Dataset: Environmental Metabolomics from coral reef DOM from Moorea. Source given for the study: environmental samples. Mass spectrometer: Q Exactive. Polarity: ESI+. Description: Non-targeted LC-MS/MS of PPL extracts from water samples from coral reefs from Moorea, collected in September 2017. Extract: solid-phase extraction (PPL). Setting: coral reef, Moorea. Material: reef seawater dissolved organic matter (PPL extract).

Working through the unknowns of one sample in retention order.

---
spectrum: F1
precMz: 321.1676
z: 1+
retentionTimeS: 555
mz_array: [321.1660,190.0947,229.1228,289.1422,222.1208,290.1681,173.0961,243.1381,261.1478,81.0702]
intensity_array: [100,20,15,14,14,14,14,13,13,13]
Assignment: Tentative composition C16H26NaO5+. A better scan would help confirm this.
Peak assignments: 321.1660 precursor | 289.1422 C15H22NaO4+ (loss of CH4O) | 243.1381 C16H19O2+ (loss of H7NaO3) | 229.1228 C15H17O2+ (loss of CH9NaO3) | 173.0961 C12H13O+ | 81.0702 C6H9+

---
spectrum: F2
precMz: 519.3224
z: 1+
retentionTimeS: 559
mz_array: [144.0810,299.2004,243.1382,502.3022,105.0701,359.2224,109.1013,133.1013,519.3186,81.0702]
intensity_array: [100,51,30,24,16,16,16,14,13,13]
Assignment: Ion C32H43N2O4+, likely [M+H]+ of C32H42N2O4; structure open.
Peak assignments: 519.3186 precursor | 359.2224 C22H31O4+ | 299.2004 C20H27O2+ | 243.1382 C16H19O2+ | 144.0810 C10H10N+ | 133.1013 C10H13+ | 109.1013 C8H13+ | 105.0701 C8H9+ | 81.0702 C6H9+

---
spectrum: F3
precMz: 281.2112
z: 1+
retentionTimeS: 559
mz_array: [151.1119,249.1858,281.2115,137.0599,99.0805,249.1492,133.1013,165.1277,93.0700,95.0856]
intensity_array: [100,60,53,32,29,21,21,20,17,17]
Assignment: Ion C17H29O3+, likely [M+H]+ of C17H28O3; structure open.
Peak assignments: 281.2115 precursor | 249.1858 C16H25O2+ (loss of CH4O) | 165.1277 C11H17O+ | 151.1119 C10H15O+ | 137.0599 C8H9O2+ | 133.1013 C10H13+ | 99.0805 C6H11O+ | 95.0856 C7H11+ | 93.0700 C7H9+

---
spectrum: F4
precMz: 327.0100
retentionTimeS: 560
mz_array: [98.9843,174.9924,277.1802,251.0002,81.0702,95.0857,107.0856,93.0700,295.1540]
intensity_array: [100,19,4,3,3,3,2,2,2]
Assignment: Tentative composition C9H19Cl3O4P+. Likely class: Organic phosphoric acids and derivatives.

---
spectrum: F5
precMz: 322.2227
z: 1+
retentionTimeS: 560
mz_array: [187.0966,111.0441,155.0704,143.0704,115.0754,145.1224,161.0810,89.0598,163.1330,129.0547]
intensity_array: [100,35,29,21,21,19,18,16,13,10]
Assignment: Ion formula C15H32NO6+; adduct and structure open.
Peak assignments: 163.1330 C8H19O3+ | 161.0810 C7H13O4+ | 155.0704 C8H11O3+ | 145.1224 C8H17O2+ | 143.0704 C7H11O3+ | 129.0547 C6H9O3+ | 115.0754 C6H11O2+ | 111.0441 C6H7O2+ | 89.0598 C4H9O2+

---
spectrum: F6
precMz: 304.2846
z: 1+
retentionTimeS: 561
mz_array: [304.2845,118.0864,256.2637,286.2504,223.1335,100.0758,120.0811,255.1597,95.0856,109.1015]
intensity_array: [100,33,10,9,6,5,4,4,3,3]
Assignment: Tentative composition C17H38NO3+. A better scan would help confirm this.
Peak assignments: 304.2845 precursor | 256.2637 C16H34NO+ (loss of CH4O2) | 118.0864 C5H12NO2+ | 109.1015 C8H13+ | 100.0758 C5H10NO+ | 95.0856 C7H11+

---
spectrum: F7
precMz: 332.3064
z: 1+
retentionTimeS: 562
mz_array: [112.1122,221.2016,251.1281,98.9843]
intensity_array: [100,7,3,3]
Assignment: Tentative composition C21H38N3+.
Peak assignments: 221.2016 C14H25N2+ | 112.1122 C7H14N+

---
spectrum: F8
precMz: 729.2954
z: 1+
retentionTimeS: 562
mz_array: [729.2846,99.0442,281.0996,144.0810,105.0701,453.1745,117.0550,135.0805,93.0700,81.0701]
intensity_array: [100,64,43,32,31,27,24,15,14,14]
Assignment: Low-mass fragments fit 144.0810 C10H10N+, 135.0805 C9H11O+, 117.0550 C5H9O3+, 105.0701 C8H9+, 99.0442 C5H7O2+, 93.0700 C7H9+, 81.0701 C6H9+. Formula: undetermined. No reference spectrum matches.
